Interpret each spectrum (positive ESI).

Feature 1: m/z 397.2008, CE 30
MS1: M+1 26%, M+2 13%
> 285.0977; 20
> 149.1069; 20
> 119.0853; 999 C9H11+
What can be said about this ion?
Composition C24H29O5+; not identified further. This scan alone may not settle the call. It comes off at 56 s.
Ranked candidates for C24H30O6 [M+H-H2O]+: Dimethyldibenzylidene sorbitol, Cc1ccc(C2OC3COC(c4ccc(C)c(C)c4)OC3C(C(O)CO)O2)cc1C: 0.17; Cc1ccc(C)c(C2OC3COC(c4cc(C)ccc4C)OC3C(C(O)CO)O2)c1: 0.06; not listed: 0.77

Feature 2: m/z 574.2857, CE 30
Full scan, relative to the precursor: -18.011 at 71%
> 574.2829; 321 C27H44NO12+ (precursor)
> 361.1677; 90
> 360.1661; 739
> 216.1232; 999 C10H18NO4+
> 184.0729; 163 C9H12O4+•
> 159.0651; 409 C7H11O4+
> 155.9305; 68
> 123.1166; 380 C9H15+
> 102.1271; 72 C6H16N+
> 99.0434; 79 C5H7O2+
Identity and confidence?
Ion formula probably C27H44NO12+. It comes off at 56 s.

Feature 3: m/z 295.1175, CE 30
> 295.1150; 222 C15H19O6+ (precursor)
> 277.1810; 99
> 213.0982; 999
> 149.0231; 746 C8H5O3+
> 137.0960; 144 C9H13O+
> 133.0647; 678 C9H9O+
> 123.0802; 133 C8H11O+
> 121.1012; 112 C9H13+
> 109.1008; 161 C8H13+
> 88.1120; 251
What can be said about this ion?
Ion formula probably C15H19O6+. This scan alone may not settle the call. The spectrum may be mixed. It comes off at 54 s.

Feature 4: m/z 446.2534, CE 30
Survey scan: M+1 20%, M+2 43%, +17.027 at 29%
> 415.2176; 60
> 362.7674; 54
> 235.2713; 51
> 135.0806; 372 C9H11O+
> 119.0852; 999 C9H11+
> 113.0598; 100 C6H9O2+
> 102.1276; 48
> 88.1121; 51
> 69.0463; 49
> 69.0332; 59 C4H5O+
Which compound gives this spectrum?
Ion C25H36NO6+, likely [M+NH4]+ of C25H32O6; structure open. It comes off at 53 s.
Ranked candidates for C25H32O6 [M+NH4]+: Cc1ccc(C2OC(C(O)CO)C3OC(c4ccc(C)c(C)c4)OC(C)C3O2)cc1C: 0.13; Cc1ccc(C2OC3COC(c4ccc(C(C)C)cc4)OC3C(C(O)CO)O2)cc1C: 0.09; Cc1ccc(C2OCC3OC(c4ccc(C(C)C)cc4)OC(C(O)CO)C3O2)cc1C: 0.05; not listed: 0.73

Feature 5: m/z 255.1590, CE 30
> 177.1641; 410 C13H21+
> 153.1265; 790 C10H17O+
> 135.1170; 807 C10H15+
> 125.0963; 484 C8H13O+
> 123.1165; 999 C9H15+
> 121.1011; 694 C9H13+
> 111.0805; 523 C7H11O+
> 111.0441; 464 C6H7O2+
> 109.1011; 642 C8H13+
> 83.0856; 510 C6H11+
Which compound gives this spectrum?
Ion C14H23O4+, likely [M+H]+ of C14H22O4; structure open. The spectrum may be mixed. It comes off at 55 s.

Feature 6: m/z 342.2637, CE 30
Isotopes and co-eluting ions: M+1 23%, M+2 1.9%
> 342.2628; 643 C19H36NO4+ (precursor)
> 211.2237; 788
> 210.2210; 274 C14H28N+
> 176.0918; 484 C7H14NO4+
> 160.0687; 632
> 159.0652; 999 C7H11O4+
> 111.1165; 281 C8H15+
> 88.1118; 236 C5H14N+
> 83.0857; 211 C6H11+
> 69.0698; 528 C5H9+
Best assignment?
Composition C19H36NO4+; not identified further. This scan alone may not settle the call. It comes off at 55 s.

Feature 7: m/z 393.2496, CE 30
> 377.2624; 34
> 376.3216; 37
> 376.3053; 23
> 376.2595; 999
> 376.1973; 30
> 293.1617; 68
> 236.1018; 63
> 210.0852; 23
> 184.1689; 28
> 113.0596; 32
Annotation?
Composition C20H33N4O4+; not identified further. This scan alone may not settle the call. Much of the strong signal is not assigned to this ion. The spectrum may be mixed. It comes off at 56 s.

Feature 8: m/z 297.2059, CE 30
> 297.2051; 999 C17H29O4+ (precursor)
> 279.2305; 231
> 279.1944; 310 C17H27O3+
> 230.1941; 205
> 141.0913; 293 C8H13O2+
> 133.0649; 527 C9H9O+
> 123.1167; 251 C9H15+
> 123.0803; 346 C8H11O+
> 109.1014; 289 C8H13+
> 81.9137; 203
Identity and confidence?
Ion formula probably C17H29O4+. The spectrum may be mixed. It comes off at 55 s.
Ranked candidates for C17H28O4 [M+H]+: 10-Deoxymethynolide, CCC1OC(=O)C(C)C(O)C(C)CC(C)C(=O)C=CC1C: 0.16; not listed: 0.84

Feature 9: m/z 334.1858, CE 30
> 222.7664; 385
> 169.0856; 419 C9H13O3+
> 131.0701; 645 C6H11O3+
> 123.1169; 468 C9H15+
> 115.0750; 594 C6H11O2+
> 113.0593; 812 C6H9O2+
> 101.0593; 656 C5H9O2+
> 98.0964; 548
> 97.0648; 999 C6H9O+
> 95.0850; 528 C7H11+
Identity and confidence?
Composition C15H28NO7+; not identified further. This scan alone may not settle the call. The spectrum may be mixed. It comes off at 56 s.

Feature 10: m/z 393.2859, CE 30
> 377.2620; 46
> 376.2596; 999 C21H34N3O3+
> 376.1977; 30
> 341.6742; 25
> 293.1595; 165 C14H21N4O3+
> 253.1294; 54 C11H17N4O3+
> 236.1028; 267 C11H14N3O3+
> 210.0871; 34
> 184.1697; 36
> 113.0596; 82 C6H9O2+
What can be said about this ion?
Ion formula probably C21H37N4O3+. The spectrum may be mixed. It comes off at 55 s.

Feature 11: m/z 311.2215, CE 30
> 204.9376; 570
> 123.0804; 999 C8H11O+
> 83.0858; 746 C6H11+
Which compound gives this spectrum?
Ion formula probably C18H31O4+. This scan alone may not settle the call. The spectrum may be mixed. It comes off at 57 s.

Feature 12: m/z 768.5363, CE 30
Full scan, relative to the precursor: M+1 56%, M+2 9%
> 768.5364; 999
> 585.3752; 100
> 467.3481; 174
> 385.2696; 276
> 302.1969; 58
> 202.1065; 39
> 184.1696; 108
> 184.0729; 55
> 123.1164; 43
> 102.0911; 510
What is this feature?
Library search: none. No formula scored well. By mass alone: 123.1164 C9H15+, 102.0911 C5H12NO+. It comes off at 53 s.

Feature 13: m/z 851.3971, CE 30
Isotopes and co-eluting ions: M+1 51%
> 438.1959; 50
> 437.1934; 999 C24H30NaO6+
> 184.0728; 27
Best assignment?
Ion formula probably C48H60NaO12+. It comes off at 57 s.

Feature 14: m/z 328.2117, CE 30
> 246.1337; 999 C11H20NO5+
> 113.0965; 118 C7H13O+
> 88.1121; 197 C5H14N+
> 85.0284; 119 C4H5O2+
> 74.0967; 99 C4H12N+
> 60.0808; 180 C3H10N+
Which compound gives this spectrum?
Ion formula probably C17H30NO5+. Class: Fatty Acyls. The spectrum may be mixed. It comes off at 57 s.

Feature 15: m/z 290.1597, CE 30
> 227.1274; 328 C12H19O4+
> 177.1647; 515
> 169.0861; 999 C9H13O3+
> 127.0756; 369 C7H11O2+
> 123.1170; 295 C9H15+
> 121.1005; 303 C9H13+
> 111.0438; 221 C6H7O2+
> 109.1005; 253 C8H13+
> 69.0698; 223 C5H9+
What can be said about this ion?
Ion C13H24NO6+, likely [M+NH4]+ of C13H20O6; structure open. This scan alone may not settle the call. The spectrum may be mixed. It comes off at 55 s.

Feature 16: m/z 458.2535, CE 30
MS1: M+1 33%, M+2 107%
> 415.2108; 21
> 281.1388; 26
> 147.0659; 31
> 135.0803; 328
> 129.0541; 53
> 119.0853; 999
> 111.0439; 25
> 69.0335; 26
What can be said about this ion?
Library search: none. No formula scored well. By mass alone: 135.0803 C9H11O+, 129.0541 C6H9O3+, 119.0853 C9H11+. It comes off at 53 s.

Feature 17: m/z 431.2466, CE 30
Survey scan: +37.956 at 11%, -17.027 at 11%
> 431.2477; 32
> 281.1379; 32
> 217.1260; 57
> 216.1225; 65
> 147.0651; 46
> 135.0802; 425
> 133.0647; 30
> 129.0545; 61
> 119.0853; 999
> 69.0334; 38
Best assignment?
Composition C21H36NO8+; not identified further. What was isolated is the M+1 isotope of that ion. It comes off at 53 s.

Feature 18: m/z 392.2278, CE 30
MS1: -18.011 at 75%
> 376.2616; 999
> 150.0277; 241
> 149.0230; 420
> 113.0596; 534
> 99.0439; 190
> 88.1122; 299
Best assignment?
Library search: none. No formula scored well. By mass alone: 113.0596 C6H9O2+, 99.0439 C5H7O2+, 88.1122 C5H14N+. It comes off at 55 s.

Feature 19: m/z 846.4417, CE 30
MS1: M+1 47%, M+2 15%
> 415.2113; 141 C24H31O6+
> 281.1379; 81 C15H21O5+
> 184.0734; 77
> 147.0655; 32
> 135.0803; 298 C9H11O+
> 129.0551; 36
> 120.0882; 24
> 119.0853; 999 C9H11+
> 107.0856; 20
Best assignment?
Ion formula probably C48H64NO12+. This ion alone may not settle the call. It comes off at 54 s.

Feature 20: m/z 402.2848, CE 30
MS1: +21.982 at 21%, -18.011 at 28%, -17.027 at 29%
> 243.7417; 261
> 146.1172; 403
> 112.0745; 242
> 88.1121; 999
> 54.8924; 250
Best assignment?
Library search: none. Candidate ion formulas, none certain: C21H40NO6+ (score 0.32, explains 52%). By mass alone: 146.1172 C7H16NO2+, 88.1121 C5H14N+. It comes off at 56 s.

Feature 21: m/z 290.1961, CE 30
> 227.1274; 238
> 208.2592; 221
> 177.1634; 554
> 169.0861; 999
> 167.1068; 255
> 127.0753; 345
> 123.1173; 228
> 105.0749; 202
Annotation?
Ion formula probably C14H28NO5+. This scan alone may not settle the call. The spectrum may be mixed. It comes off at 57 s.

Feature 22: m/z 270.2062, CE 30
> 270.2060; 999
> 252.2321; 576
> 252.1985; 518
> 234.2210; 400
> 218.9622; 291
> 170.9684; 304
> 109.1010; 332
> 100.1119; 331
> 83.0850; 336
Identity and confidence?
Ion formula probably C15H28NO3+. This scan alone may not settle the call. The spectrum may be mixed. It comes off at 53 s.

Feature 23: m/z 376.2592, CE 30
> 376.2591; 999 C21H34N3O3+ (precursor)
> 345.8107; 18
> 302.1853; 48 C17H24N3O2+
> 293.1856; 28 C16H25N2O3+
> 292.2009; 20 C16H26N3O2+
> 113.0596; 27 C6H9O2+
> 99.0797; 23 C6H11O+
> 88.1120; 33 C5H14N+
> 60.0806; 28 C3H10N+
Identity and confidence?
Ion formula probably C21H34N3O3+. This ion alone may not settle the call. The spectrum may be mixed. It comes off at 56 s.

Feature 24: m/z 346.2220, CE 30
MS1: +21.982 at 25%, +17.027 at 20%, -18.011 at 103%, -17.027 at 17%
> 315.1065; 617
> 113.0959; 813 C7H13O+
> 60.0807; 999 C3H10N+
Annotation?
Ion formula probably C17H32NO6+. This scan alone may not settle the call. It comes off at 55 s.

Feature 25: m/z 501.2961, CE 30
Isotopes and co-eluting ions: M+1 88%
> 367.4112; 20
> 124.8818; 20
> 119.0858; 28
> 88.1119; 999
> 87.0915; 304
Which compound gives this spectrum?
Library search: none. No formula scored well. By mass alone: 88.1119 C5H14N+, 87.0915 C4H11N2+. It comes off at 57 s.

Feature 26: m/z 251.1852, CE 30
> 149.0974; 240
> 147.1166; 257 C11H15+
> 127.1116; 363 C8H15O+
> 123.1172; 251 C9H15+
> 123.0806; 596 C8H11O+
> 119.9918; 230
> 97.0644; 242 C6H9O+
> 89.0598; 999 C4H9O2+
> 81.0699; 523 C6H9+
Identity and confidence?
Ion formula probably C12H27O5+. The spectrum may be mixed. It comes off at 56 s.

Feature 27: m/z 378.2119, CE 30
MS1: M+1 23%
> 196.0722; 452 C10H12O4+•
> 141.0916; 517 C8H13O2+
> 136.1016; 395
> 121.9824; 412
> 115.0753; 426 C6H11O2+
> 101.0593; 491 C5H9O2+
> 99.0438; 568 C5H7O2+
> 97.0647; 999 C6H9O+
> 79.0539; 377 C6H7+
> 67.0536; 415 C5H7+
Identity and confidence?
Ion C17H32NO8+, likely [M+NH4]+ of C17H28O8; structure open. This scan alone may not settle the call. It comes off at 53 s.
Ranked candidates for C17H28O8 [M+NH4]+: C(OCC(COCC1CO1)(COCC1CO1)COCC1CO1)C1CO1: 0.34; CCC(=O)OCC(COC(=O)CC)(COC(=O)CC)COC(=O)CC: 0.05; not listed: 0.61

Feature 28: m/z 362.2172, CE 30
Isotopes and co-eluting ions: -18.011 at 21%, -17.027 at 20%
> 317.1429; 835
> 123.1172; 740 C9H15+
> 115.0754; 662 C6H11O2+
> 102.0916; 669
> 99.0440; 999 C5H7O2+
> 97.0648; 688 C6H9O+
> 82.0786; 764
> 58.0652; 820
Which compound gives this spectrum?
Composition C17H32NO7+; not identified further. This scan alone may not settle the call. It comes off at 56 s.

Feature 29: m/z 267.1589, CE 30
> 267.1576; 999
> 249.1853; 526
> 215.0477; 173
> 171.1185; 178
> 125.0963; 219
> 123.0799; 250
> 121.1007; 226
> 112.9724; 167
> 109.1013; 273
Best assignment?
Composition C15H23O4+; not identified further. This scan alone may not settle the call. The spectrum may be mixed. It comes off at 55 s.

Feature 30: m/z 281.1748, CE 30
> 281.1741; 101 C16H25O4+ (precursor)
> 147.0653; 112 C6H11O4+
> 135.0802; 999 C9H11O+
> 129.0547; 94 C6H9O3+
> 111.0439; 153 C6H7O2+
> 107.0853; 235 C8H11+
> 104.9922; 75
> 85.0281; 79 C4H5O2+
> 69.0333; 247 C4H5O+
> 57.0335; 107 C3H5O+
What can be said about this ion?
Ion formula probably C16H25O4+. The spectrum may be mixed. It comes off at 55 s.

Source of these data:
Organism: Caenorhabditis elegans
Instrument: Thermo Orbitrap ID-X Tribrid
Time: day 1 adult
Medium: NGM plates with OP50, 51 mM NaCl
Material: whole worms (day 1 adults)
Genotype: osm-8(dr170) mutant
Method: positive mode lipidomics, C18
This injection: sample source: C.Elegans tissue
Dataset: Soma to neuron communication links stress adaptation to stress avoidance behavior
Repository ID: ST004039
